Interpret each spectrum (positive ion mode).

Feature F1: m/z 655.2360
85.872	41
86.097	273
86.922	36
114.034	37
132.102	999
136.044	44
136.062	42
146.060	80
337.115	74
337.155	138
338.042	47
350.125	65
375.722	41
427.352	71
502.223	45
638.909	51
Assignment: Low-mass fragments fit 132.102 C6H14NO2+, 86.097 C5H12N+. Elutes at 137 s.

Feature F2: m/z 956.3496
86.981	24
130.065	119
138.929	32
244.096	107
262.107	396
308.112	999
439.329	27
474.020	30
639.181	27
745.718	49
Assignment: Likely formula C21H27NO11 ([2M+NH4]+, ion C42H58N3O22+). This ion alone may not settle the call. Elutes at 247 s.
Peaks:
  m/z 308.112 C15H18NO6+
  m/z 262.107 C14H16NO4+
  m/z 244.096 C14H14NO3+
  m/z 130.065 C9H8N+

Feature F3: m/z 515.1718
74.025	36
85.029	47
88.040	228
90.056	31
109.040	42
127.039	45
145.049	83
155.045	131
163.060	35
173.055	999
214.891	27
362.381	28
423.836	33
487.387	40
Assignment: Low-mass fragments fit 173.055 C6H9N2O4+, 155.045 C6H7N2O3+, 88.040 C3H6NO2+. Elutes at 112 s.

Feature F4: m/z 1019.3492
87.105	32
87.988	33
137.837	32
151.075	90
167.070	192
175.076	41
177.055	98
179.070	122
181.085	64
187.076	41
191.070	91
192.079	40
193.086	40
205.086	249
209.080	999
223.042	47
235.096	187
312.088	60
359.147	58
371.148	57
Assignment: Likely formula C24H31NO9S ([2M+H]+, ion C48H63N2O18S2+). This ion alone may not settle the call. Elutes at 241 s.
Peaks:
  m/z 235.096 C13H15O4+
  m/z 223.042 C11H11O3S+
  m/z 209.080 C11H13O4+
  m/z 205.086 C12H13O3+
  m/z 191.070 C11H11O3+
  m/z 181.085 C10H13O3+
  m/z 179.070 C10H11O3+
  m/z 177.055 C10H9O3+
  m/z 175.076 C11H11O2+
  m/z 167.070 C9H11O3+
  m/z 151.075 C9H11O2+

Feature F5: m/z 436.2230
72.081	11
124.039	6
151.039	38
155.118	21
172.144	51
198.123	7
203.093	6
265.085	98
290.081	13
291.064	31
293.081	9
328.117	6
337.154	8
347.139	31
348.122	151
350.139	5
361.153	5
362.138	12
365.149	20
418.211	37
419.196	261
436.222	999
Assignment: Likely formula C25H29N3O4 ([M+H]+, ion C25H30N3O4+). Elutes at 245 s.
Peaks:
  m/z 436.222 precursor
  m/z 419.196 C25H27N2O4+ (NH3 lost)
  m/z 418.211 C25H28N3O3+ (H2O lost)
  m/z 365.149 C21H21N2O4+ (C4H9N lost)
  m/z 362.138 C22H20NO4+ (C3H10N2 lost)
  m/z 348.122 C21H18NO4+ (C4H12N2 lost)
  m/z 347.139 C21H19N2O3+ (C4H11NO lost)
  m/z 291.064 C18H11O4+
  m/z 290.081 C18H12NO3+
  m/z 265.085 C17H13O3+
  m/z 172.144 C8H18N3O+
  m/z 155.118 C8H15N2O+
  m/z 151.039 C8H7O3+
  m/z 72.081 C4H10N+
Possible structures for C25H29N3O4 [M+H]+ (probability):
  Cadabicine, O=C1C=Cc2ccc(O)c(c2)Oc2ccc(cc2)C=CC(=O)NCCCNCCCCN1, p=21%
  O=C1C=Cc2ccc(cc2)Oc2cc(ccc2O)C=CC(=O)NCCCNCCCCN1 (in silico), p=8%
  something else, p=71%

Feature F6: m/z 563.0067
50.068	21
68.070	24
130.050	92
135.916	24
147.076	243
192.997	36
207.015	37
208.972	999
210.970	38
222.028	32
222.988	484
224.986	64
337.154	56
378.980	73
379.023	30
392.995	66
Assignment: Low-mass fragments fit 147.076 C5H11N2O3+, 130.050 C5H8NO3+. Elutes at 110 s.

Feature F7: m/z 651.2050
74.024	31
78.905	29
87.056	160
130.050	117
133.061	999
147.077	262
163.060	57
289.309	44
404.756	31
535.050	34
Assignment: Tentative composition C32H36NaO13+. This ion alone may not settle the call. Much of the strong signal is not assigned to this ion. Elutes at 111 s.

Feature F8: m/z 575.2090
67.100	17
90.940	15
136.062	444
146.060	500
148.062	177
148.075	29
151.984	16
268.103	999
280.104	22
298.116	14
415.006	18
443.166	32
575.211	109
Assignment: Tentative composition C27H36NaO12+. A better scan would help confirm this. Much of the strong signal is not assigned to this ion. Elutes at 216 s.

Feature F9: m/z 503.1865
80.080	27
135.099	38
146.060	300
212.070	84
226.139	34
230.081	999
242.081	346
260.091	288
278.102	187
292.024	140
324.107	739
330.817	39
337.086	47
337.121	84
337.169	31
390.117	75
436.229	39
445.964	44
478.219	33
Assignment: Likely formula C21H27NO12 ([M+NH4]+, ion C21H31N2O12+). Elutes at 117 s.
Peaks:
  m/z 390.117 C19H20NO8+
  m/z 337.086 C11H17N2O10+
  m/z 324.107 C15H18NO7+
  m/z 278.102 C14H16NO5+
  m/z 260.091 C14H14NO4+
  m/z 242.081 C14H12NO3+
  m/z 230.081 C13H12NO3+
  m/z 212.070 C13H10NO2+
  m/z 146.060 C9H8NO+

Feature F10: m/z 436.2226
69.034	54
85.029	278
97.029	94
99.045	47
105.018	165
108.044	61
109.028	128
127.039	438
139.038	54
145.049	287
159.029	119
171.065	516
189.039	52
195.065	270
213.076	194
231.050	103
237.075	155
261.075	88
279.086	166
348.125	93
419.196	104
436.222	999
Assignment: Neutral losses: NH3 to 419.196. Low-mass fragments fit 127.039 C6H7O3+, 109.028 C6H5O2+, 108.044 C6H6NO+, 105.018 C3H5O4+, 99.045 C5H7O2+, 97.029 C5H5O2+, 85.029 C4H5O2+, 69.034 C4H5O+. Elutes at 202 s.

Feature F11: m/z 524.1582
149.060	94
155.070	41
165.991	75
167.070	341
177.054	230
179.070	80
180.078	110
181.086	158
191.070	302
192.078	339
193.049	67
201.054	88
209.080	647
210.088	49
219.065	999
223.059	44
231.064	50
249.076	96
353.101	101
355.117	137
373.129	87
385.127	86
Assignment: Tentative composition C24H30NO10S+. Elutes at 242 s.
Peaks:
  m/z 385.127 C21H21O7+
  m/z 373.129 C20H21O7+
  m/z 355.117 C20H19O6+
  m/z 353.101 C20H17O6+
  m/z 249.076 C13H13O5+
  m/z 223.059 C11H11O5+
  m/z 219.065 C12H11O4+
  m/z 209.080 C11H13O4+
  m/z 201.054 C12H9O3+
  m/z 193.049 C10H9O4+
  m/z 192.078 C11H12O3+•
  m/z 191.070 C11H11O3+
  m/z 181.086 C10H13O3+
  m/z 180.078 C10H12O3+•
  m/z 179.070 C10H11O3+
  m/z 177.054 C10H9O3+
  m/z 167.070 C9H11O3+
  m/z 155.070 C8H11O3+
  m/z 149.060 C9H9O2+

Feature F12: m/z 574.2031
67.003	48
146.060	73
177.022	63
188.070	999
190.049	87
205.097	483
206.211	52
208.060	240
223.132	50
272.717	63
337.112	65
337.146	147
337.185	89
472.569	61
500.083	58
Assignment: Formula candidates: C23H38NNaO12P+ 0.13. Elutes at 200 s.

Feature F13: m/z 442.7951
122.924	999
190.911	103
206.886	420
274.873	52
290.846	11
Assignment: Reads as inorganic or metal-containing ion. Elutes at 109 s.

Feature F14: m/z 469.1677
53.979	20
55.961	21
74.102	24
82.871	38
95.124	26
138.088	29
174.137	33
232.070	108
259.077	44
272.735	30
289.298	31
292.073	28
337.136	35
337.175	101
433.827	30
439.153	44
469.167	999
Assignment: Tentative composition C20H30NaO11+. A better scan would help confirm this. Elutes at 198 s.

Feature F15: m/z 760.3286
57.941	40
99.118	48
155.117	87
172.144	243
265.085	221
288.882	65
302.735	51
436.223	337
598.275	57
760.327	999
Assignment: Neutral losses: C6H10O5 to 598.275, C12H20O10 to 436.223. Elutes at 220 s.

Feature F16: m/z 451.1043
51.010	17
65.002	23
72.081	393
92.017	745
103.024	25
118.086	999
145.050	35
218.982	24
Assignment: Tentative composition C15H24NaO14+. This ion alone may not settle the call. Much of the strong signal is not assigned to this ion. Elutes at 115 s.

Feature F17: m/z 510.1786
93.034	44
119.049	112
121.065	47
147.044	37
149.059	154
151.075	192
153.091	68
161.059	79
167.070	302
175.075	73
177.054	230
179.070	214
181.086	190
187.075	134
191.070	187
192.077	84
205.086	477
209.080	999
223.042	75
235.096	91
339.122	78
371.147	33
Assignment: Tentative composition C24H32NO9S+. Elutes at 216 s.
Peaks:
  m/z 339.122 C20H19O5+
  m/z 235.096 C13H15O4+
  m/z 223.042 C11H11O3S+
  m/z 209.080 C11H13O4+
  m/z 205.086 C12H13O3+
  m/z 191.070 C11H11O3+
  m/z 187.075 C12H11O2+
  m/z 181.086 C10H13O3+
  m/z 179.070 C10H11O3+
  m/z 177.054 C10H9O3+
  m/z 175.075 C11H11O2+
  m/z 167.070 C9H11O3+
  m/z 161.059 C10H9O2+
  m/z 153.091 C9H13O2+
  m/z 151.075 C9H11O2+
  m/z 149.059 C9H9O2+
  m/z 121.065 C8H9O+
  m/z 119.049 C8H7O+
  m/z 93.034 C6H5O+

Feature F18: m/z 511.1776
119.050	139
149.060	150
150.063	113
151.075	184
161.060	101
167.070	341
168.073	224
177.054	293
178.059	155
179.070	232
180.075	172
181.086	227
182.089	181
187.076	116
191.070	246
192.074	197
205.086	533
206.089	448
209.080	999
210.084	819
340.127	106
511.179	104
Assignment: Formula candidates: C19H31N2O14+ 0.26. Elutes at 222 s.

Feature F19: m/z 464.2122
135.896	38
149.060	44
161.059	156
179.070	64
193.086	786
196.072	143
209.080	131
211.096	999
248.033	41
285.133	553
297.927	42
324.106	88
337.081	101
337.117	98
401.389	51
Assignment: [M+NH4]+ of C20H30O11; a weak lead is COc1cc(C=CCO)cc(OC)c1OC(CO)COC1OC(CO)C(O)C(O)C1O or something close to it. Elutes at 229 s.
Peaks:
  m/z 285.133 C14H21O6+
  m/z 211.096 C11H15O4+
  m/z 209.080 C11H13O4+
  m/z 196.072 C10H12O4+•
  m/z 193.086 C11H13O3+
  m/z 179.070 C10H11O3+
  m/z 161.059 C10H9O2+
  m/z 149.060 C9H9O2+
Possible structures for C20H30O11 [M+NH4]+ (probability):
  COc1cc(C=CCO)cc(OC)c1OC(CO)COC1OC(CO)C(O)C(O)C1O, p=39%
  something else, p=61%

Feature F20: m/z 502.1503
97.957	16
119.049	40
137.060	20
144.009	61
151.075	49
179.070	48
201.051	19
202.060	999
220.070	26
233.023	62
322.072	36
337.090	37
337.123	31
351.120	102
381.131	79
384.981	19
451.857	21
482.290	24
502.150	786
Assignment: Likely formula C23H29NO8S ([M+Na]+, ion C23H29NNaO8S+). This ion alone may not settle the call. Elutes at 244 s.
Peaks:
  m/z 502.150 precursor
  m/z 351.120 C19H20NaO5+
  m/z 202.060 C10H11NaO3+•
  m/z 179.070 C10H11O3+
  m/z 151.075 C9H11O2+
  m/z 119.049 C8H7O+

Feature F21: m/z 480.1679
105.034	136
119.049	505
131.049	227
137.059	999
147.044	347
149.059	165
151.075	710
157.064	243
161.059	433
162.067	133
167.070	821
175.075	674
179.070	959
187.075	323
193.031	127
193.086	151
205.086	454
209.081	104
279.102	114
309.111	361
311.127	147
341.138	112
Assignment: Tentative composition C23H30NO8S+. Elutes at 242 s.
Peaks:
  m/z 341.138 C20H21O5+
  m/z 311.127 C19H19O4+
  m/z 309.111 C19H17O4+
  m/z 279.102 C18H15O3+
  m/z 209.081 C11H13O4+
  m/z 205.086 C12H13O3+
  m/z 193.086 C11H13O3+
  m/z 193.031 C10H9O2S+
  m/z 187.075 C12H11O2+
  m/z 179.070 C10H11O3+
  m/z 175.075 C11H11O2+
  m/z 167.070 C9H11O3+
  m/z 162.067 C10H10O2+•
  m/z 161.059 C10H9O2+
  m/z 157.064 C11H9O+
  m/z 151.075 C9H11O2+
  m/z 149.059 C9H9O2+
  m/z 147.044 C9H7O2+
  m/z 137.059 C8H9O2+
  m/z 131.049 C9H7O+
  m/z 119.049 C8H7O+
  m/z 105.034 C7H5O+

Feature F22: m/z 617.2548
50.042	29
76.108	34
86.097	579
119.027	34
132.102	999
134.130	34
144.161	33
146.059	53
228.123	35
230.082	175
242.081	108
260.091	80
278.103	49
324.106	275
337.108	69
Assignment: Low-mass fragments fit 132.102 C6H14NO2+, 86.097 C5H12N+. Formula candidates: C27H41N2O14+ 0.27. Elutes at 116 s.

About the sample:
Sample origin: Capparis spinosa
Mass spectrometer: Orbitrap Fusion
Setting: botanical garden, adult live plants
Material: stem
Project: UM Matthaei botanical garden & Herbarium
